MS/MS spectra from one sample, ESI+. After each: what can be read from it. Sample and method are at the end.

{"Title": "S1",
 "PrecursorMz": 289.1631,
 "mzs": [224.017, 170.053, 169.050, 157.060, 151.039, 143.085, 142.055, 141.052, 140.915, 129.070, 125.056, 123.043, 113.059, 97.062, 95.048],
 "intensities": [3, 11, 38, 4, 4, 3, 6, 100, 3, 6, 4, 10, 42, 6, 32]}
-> Best ion formula, uncertain: C14H25O6+. tR 5.0 min.
Assigned peaks: m/z 95.048 C6H7O+; m/z 97.062 C6H9O+; m/z 113.059 C6H9O2+; m/z 123.043 C7H7O2+; m/z 129.070 C10H9+; m/z 141.052 C7H9O3+
Chance of each structure for C14H24O6 [M+H]+: triethyl pentane-1,3,5-tricarboxylate, CCOC(=O)CCC(CCC(=O)OCC)C(=O)OCC 8%; CC(C)OC(=O)C1(C(=O)OC(C)C)CC(CO)(CO)C1 6%; triethyl 1-methylbutane-1,1,3-tricarboxylate, CCOC(=O)C(C)CC(C)(C(=O)OCC)C(=O)OCC 5%; none of these 81%

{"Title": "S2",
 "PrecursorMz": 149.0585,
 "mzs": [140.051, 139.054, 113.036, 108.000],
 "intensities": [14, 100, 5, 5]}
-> Best ion formula, uncertain: C9H9O2+. Possibly formed in the source. Much of the strong signal is not assigned to this ion. tR 3.6 min.

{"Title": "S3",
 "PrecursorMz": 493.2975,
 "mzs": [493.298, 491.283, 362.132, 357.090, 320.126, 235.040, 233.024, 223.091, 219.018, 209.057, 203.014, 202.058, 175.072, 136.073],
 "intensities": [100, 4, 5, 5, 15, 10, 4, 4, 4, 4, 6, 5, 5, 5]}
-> Best ion formula, uncertain: C24H45O10+. This ion alone may not settle the call. tR 3.9 min.

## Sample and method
Species: Homo sapiens
Mass spectrometer: maXis
Sample metadata: material: plasma
Study: S aureus infection biomarkers
